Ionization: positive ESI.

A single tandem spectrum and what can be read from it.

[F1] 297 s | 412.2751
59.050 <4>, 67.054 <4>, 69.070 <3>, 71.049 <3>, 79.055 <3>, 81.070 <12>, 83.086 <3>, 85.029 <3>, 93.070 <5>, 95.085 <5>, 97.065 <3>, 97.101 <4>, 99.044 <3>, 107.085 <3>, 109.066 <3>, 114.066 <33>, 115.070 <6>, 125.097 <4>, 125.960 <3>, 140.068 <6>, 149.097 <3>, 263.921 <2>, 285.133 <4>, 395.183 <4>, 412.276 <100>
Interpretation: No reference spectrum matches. No confident formula. Fragments with one fitting formula: 125.097 C8H13O+, 114.066 C4H8N3O+, 109.066 C7H9O+, 107.085 C8H11+, 97.101 C7H13+, 97.065 C6H9O+, 95.085 C7H11+, 93.070 C7H9+, 85.029 C4H5O2+, 83.086 C6H11+, 81.070 C6H9+, 79.055 C6H7+, 71.049 C4H7O+, 69.070 C5H9+, 67.054 C5H7+, 59.050 C3H7O+.
